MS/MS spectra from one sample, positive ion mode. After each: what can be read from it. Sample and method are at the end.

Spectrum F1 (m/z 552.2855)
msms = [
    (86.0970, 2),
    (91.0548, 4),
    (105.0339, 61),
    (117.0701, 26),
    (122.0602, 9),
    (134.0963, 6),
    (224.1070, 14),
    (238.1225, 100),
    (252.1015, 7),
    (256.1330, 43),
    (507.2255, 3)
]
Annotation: Fragments: 238.1225 C16H16NO+, 105.0339 C7H5O+. Likely formula C34H34N2O4 ([M+NH4]+, ion C34H38N3O4+). Elutes at 4.3 min.
Chance of each structure for C34H34N2O4 [M+NH4]+: O=C(NC(COC(=O)C(CCCc1ccccc1)NC(=O)c1ccccc1)Cc1ccccc1)c1ccccc1 (in silico) 0.14; other 0.86

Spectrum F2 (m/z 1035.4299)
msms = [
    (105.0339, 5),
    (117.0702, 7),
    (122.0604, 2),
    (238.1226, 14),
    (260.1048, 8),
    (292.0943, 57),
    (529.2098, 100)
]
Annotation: Peaks explained: 117.0702 C9H9+, 105.0339 C7H5O+. Composition C64H60N4NaO8+; not identified further. Much of the strong signal is not assigned to this ion. Elutes at 4.3 min.

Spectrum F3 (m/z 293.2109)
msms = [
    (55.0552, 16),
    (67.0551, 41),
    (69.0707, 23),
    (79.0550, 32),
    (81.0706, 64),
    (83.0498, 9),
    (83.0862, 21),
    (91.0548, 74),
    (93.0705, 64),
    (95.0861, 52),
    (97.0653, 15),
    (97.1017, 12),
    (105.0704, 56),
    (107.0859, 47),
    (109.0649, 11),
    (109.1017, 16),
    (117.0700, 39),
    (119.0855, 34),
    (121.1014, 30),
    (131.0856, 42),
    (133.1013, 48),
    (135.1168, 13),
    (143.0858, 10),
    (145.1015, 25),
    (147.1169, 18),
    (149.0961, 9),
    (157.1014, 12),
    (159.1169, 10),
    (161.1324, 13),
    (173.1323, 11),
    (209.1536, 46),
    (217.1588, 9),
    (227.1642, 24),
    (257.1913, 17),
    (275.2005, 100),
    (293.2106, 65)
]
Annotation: Losses from the precursor: H2O to 275.2005, 2 H2O to 257.1913. Composition C18H29O3+; not identified further. This scan alone may not settle the call. Elutes at 4.3 min.

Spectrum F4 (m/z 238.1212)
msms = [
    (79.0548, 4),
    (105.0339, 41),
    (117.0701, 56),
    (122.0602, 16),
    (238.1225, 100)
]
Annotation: Main product ions: 122.0602 C7H8NO+, 117.0701 C9H9+, 105.0339 C7H5O+, 79.0548 C6H7+. [M+H]+ of C16H15NO; best candidate, uncertain: N-(2,3-dihydro-1H-inden-2-yl)benzamide, O=C(NC1Cc2ccccc2C1)c1ccccc1. Elutes at 4.3 min.
Chance of each structure for C16H15NO [M+H]+: N-(2,3-dihydro-1H-inden-2-yl)benzamide, O=C(NC1Cc2ccccc2C1)c1ccccc1 0.68; other 0.32

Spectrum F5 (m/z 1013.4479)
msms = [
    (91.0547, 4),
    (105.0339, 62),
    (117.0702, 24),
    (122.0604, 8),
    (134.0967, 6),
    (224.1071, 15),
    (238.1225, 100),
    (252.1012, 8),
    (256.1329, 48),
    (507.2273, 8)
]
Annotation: [2M+H]+ of C32H30N2O4; best candidate, uncertain: Asperphenamate, O=C(NC(COC(=O)C(Cc1ccccc1)NC(=O)c1ccccc1)Cc1ccccc1)c1ccccc1. Likely class: Carboxylic acids and derivatives. This ion alone may not settle the call. Elutes at 4.3 min.

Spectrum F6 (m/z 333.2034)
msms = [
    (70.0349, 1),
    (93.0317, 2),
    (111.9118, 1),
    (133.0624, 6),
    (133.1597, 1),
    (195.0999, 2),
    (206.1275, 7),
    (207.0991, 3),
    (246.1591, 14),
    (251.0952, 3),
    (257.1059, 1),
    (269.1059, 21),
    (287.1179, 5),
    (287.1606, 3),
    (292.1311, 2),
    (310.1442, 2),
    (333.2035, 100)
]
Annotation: Losses from the precursor: C2H6O to 287.1606. Best ion formula, uncertain: C18H30NaO4+. This scan alone may not settle the call. Elutes at 4.3 min.

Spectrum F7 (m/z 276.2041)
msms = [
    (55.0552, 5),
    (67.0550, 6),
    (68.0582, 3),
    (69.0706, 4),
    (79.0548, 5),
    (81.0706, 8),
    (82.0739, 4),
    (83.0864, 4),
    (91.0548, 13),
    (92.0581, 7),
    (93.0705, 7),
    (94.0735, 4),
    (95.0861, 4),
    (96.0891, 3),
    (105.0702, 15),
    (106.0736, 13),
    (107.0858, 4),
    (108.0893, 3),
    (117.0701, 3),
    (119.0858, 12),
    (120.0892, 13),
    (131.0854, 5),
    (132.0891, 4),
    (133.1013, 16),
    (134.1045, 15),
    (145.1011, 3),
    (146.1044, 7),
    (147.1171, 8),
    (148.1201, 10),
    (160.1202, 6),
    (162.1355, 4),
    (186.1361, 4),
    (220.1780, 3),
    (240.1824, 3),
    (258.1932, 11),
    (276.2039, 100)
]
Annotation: Losses from the precursor: H2O to 258.1932, 2 H2O to 240.1824. Composition C18H27O2+; not identified further. The selected precursor is its M+1 isotope peak. Elutes at 4.3 min.

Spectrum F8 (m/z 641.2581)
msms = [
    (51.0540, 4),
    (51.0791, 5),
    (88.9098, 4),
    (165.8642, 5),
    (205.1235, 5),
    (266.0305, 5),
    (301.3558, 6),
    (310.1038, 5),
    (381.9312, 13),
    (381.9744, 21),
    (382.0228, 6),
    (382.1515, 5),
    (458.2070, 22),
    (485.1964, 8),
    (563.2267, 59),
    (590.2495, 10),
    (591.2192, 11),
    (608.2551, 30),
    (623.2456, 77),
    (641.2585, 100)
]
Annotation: Losses from the precursor: H2O to 623.2456. Ranked ion formulas (unconfirmed): C29H41N2O14+, score 0.39. Elutes at 4.4 min.

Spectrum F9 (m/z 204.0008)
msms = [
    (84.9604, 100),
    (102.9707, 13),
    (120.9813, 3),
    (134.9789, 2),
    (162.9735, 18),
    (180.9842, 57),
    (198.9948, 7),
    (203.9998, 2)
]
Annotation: Likely inorganic or metal-containing ion. Elutes at 4.5 min.

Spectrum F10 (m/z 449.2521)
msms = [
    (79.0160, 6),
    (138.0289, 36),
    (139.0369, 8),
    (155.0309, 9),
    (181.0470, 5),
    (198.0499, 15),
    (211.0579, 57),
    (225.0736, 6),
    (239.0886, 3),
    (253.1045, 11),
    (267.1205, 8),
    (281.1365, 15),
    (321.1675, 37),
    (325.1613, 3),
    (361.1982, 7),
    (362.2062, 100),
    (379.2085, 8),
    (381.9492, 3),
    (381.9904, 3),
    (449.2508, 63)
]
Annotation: Likely formula C23H38O7 ([M+Na]+, ion C23H38NaO7+). This scan alone may not settle the call. Elutes at 4.5 min.

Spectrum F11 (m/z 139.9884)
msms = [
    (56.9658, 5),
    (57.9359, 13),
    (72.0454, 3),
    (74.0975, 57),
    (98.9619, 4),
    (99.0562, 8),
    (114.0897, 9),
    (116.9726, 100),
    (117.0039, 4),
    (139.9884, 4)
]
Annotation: Likely inorganic or metal-containing ion. This scan alone may not settle the call. Elutes at 4.5 min.

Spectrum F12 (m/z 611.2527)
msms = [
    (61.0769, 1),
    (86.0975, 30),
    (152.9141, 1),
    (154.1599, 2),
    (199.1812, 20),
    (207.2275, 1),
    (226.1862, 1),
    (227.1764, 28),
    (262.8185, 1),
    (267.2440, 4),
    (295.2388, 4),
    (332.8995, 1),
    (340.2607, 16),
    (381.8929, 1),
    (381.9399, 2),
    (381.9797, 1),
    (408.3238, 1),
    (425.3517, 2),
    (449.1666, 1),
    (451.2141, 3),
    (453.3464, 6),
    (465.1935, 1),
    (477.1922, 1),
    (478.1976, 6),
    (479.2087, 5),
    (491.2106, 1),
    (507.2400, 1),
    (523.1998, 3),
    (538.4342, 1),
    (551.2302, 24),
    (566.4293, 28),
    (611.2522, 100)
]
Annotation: Losses from the precursor: C2H4O2 to 551.2302, C5H8O4 to 479.2087. Fragments with one fitting formula: 154.1599 C10H20N+, 86.0975 C5H12N+. Elutes at 4.5 min.

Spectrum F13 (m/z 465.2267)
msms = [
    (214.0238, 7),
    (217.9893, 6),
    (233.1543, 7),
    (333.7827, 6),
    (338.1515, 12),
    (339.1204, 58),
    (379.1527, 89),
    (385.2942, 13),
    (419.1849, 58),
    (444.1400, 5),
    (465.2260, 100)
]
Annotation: Losses from the precursor: C2H6O to 419.1849. Best ion formula, uncertain: C26H34NaO6+. This scan alone may not settle the call. Elutes at 4.5 min.
Chance of each structure for C26H34O6 [M+Na]+: CCOC(=O)COc1ccc(C(CC)C(CC)c2ccc(OCC(=O)OCC)cc2)cc1 0.22; other 0.78

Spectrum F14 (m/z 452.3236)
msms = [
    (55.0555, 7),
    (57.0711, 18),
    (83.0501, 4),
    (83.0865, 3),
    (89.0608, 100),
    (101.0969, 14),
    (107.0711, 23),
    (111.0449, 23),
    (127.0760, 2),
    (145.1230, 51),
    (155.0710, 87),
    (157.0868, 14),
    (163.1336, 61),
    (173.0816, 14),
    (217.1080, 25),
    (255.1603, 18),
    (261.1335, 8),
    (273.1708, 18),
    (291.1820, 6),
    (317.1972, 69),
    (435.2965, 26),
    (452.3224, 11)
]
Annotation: Losses from the precursor: NH3 to 435.2965. Peaks explained: 163.1336 C8H19O3+, 155.0710 C8H11O3+, 145.1230 C8H17O2+, 89.0608 C4H9O2+. [M+NH4]+ of C22H42O8, probably Bis[2-(2-butoxyethoxy)ethyl] hexandioate, CCCCOCCOCCOC(=O)CCCCC(=O)OCCOCCOCCCC. Elutes at 4.5 min.
Chance of each structure for C22H42O8 [M+NH4]+: Bis[2-(2-butoxyethoxy)ethyl] hexandioate, CCCCOCCOCCOC(=O)CCCCC(=O)OCCOCCOCCCC 0.71; bis[2-(2-butoxyethoxy)ethyl] 2-propylpropanedioate, CCCCOCCOCCOC(=O)C(CCC)C(=O)OCCOCCOCCCC 0.03; other 0.26

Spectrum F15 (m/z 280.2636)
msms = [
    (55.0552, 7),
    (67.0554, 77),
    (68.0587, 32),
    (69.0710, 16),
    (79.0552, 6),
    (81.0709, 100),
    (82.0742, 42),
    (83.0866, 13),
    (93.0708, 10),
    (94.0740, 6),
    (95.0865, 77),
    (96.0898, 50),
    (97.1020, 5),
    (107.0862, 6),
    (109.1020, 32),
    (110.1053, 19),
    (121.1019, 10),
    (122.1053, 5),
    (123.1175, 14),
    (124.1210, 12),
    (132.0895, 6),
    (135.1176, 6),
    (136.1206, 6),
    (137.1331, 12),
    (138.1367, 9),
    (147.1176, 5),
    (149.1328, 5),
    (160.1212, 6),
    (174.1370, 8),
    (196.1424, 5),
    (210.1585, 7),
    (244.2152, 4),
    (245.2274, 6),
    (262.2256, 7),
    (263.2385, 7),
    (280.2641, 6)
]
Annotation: Fragments: 109.1020 C8H13+, 95.0865 C7H11+, 81.0709 C6H9+, 67.0554 C5H7+. Best ion formula, uncertain: C18H34NO+. Elutes at 4.6 min.

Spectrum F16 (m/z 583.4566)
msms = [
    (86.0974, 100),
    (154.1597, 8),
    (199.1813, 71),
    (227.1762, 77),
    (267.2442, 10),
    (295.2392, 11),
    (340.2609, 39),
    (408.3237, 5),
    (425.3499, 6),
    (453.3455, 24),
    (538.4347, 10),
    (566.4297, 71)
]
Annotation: Losses from the precursor: NH3 to 566.4297. Peaks explained: 566.4297 C30H56N5O5+, 227.1762 C12H23N2O2+, 86.0974 C5H12N+. Best ion formula, uncertain: C30H59N6O5+. Elutes at 4.6 min.
Chance of each structure for C30H55N5O5 [M+NH4]+: Viscumamide, CCC(C)C1NC(=O)C(CC(C)C)NC(=O)C(C(C)CC)NC(=O)C(CC(C)C)NC(=O)C(CC(C)C)NC1=O 0.15; CC(C)CC1NC(=O)C(CC(C)C)NC(=O)C(CC(C)C)NC(=O)C(CC(C)C)NC(=O)C(CC(C)C)NC1=O 0.05; other 0.80

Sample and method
Species: Amorphophallus paeoniifolius
Mass spectrometer: Q Exactive
Material: leaves
Method: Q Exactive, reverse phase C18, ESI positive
Extract: ethyl acetate (100%)
Dataset: sdiv ecometabolomics toydataset
Accession: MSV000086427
